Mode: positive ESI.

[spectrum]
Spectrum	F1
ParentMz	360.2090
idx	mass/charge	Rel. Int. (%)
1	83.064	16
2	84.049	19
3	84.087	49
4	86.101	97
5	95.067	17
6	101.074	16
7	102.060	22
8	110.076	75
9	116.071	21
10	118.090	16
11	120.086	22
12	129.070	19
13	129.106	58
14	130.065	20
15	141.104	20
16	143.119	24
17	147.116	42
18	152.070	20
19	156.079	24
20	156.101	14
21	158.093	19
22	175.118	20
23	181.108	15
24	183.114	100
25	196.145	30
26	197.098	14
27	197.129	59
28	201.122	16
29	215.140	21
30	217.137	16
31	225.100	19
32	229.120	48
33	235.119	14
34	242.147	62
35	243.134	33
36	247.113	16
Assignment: Tentative composition C16H30N3O6+. This scan alone may not settle the call. RT = 182 s

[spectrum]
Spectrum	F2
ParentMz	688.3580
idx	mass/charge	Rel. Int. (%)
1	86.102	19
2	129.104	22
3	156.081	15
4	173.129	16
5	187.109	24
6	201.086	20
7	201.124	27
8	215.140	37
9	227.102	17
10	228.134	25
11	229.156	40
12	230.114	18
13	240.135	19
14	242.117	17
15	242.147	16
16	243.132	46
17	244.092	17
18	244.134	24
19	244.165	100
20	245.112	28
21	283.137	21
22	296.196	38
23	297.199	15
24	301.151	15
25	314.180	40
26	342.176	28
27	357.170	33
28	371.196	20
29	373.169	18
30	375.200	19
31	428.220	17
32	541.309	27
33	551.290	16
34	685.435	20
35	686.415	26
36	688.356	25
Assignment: Low-mass fragments fit 156.081 C11H10N+. RT = 183 s

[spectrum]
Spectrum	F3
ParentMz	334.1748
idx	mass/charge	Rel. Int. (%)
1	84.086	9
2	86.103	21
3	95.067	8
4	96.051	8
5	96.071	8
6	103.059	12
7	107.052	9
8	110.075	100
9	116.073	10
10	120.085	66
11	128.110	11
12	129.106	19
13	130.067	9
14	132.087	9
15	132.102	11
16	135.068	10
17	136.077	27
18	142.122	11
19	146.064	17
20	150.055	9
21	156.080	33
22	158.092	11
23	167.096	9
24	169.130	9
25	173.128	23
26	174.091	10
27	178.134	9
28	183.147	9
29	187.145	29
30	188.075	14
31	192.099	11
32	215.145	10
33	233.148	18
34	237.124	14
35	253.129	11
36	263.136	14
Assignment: Tentative composition C17H24N3O4+. This ion alone may not settle the call. Much of the strong signal is not assigned to this ion. RT = 183 s

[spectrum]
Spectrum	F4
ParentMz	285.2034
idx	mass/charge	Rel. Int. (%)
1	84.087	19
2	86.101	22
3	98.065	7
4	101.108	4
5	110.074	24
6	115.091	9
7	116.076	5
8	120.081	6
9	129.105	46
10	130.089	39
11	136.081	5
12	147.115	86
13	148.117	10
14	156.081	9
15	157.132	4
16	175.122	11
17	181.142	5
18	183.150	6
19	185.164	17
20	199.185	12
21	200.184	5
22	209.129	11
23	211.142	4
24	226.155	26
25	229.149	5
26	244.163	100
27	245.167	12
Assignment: No confident match or formula. RT = 183 s

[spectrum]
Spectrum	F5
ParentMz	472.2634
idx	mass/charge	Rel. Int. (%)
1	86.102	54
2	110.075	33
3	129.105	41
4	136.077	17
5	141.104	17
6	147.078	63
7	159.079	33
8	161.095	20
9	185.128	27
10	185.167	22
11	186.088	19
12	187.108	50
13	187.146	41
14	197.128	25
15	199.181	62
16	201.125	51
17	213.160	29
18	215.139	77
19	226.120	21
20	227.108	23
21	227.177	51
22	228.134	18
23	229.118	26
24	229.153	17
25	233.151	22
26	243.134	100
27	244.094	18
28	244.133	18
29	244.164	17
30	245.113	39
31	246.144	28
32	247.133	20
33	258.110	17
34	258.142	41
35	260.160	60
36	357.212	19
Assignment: Unknown. RT = 184 s

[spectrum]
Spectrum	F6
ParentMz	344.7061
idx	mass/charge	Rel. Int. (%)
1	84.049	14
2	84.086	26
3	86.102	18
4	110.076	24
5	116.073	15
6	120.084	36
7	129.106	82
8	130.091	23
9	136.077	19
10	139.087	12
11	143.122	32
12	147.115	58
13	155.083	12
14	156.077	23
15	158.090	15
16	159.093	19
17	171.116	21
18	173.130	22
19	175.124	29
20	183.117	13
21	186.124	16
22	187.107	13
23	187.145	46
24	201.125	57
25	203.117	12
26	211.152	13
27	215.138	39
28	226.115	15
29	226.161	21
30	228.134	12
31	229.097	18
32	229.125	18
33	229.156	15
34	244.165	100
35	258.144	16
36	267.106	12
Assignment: No confident match or formula. RT = 184 s

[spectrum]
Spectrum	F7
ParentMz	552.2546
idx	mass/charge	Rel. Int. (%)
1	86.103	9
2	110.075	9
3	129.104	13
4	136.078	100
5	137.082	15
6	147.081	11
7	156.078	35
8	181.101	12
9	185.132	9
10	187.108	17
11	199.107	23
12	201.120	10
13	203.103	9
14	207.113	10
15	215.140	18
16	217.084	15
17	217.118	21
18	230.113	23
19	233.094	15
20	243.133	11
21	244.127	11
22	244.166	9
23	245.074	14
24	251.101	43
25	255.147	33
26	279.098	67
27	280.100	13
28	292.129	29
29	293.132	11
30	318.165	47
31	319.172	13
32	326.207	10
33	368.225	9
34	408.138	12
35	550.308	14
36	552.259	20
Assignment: Ion C25H36N5O9+, likely [M+H]+ of C25H35N5O9; structure open. What was isolated is the M+2 isotope of that ion. Estimated probability 0.80. RT = 185 s

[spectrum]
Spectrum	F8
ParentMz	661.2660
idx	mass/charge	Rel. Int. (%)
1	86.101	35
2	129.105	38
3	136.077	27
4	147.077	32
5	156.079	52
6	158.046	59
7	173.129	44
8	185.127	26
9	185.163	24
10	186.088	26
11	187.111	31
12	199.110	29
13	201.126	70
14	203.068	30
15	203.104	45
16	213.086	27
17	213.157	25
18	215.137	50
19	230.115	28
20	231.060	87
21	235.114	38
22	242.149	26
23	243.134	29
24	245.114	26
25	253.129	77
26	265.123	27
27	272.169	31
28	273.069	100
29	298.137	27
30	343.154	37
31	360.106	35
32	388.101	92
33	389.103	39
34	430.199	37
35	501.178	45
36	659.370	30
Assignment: Low-mass fragments fit 147.077 C5H11N2O3+, 136.077 C8H10NO+. RT = 187 s

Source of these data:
Organism: Mus musculus
Acquired on: maXis 4G
Sample: extract: methanol-water (7:3); material: duodenum; treatment: taurocholic acid gavage
Dataset: Bile acids gavage experiment
Repository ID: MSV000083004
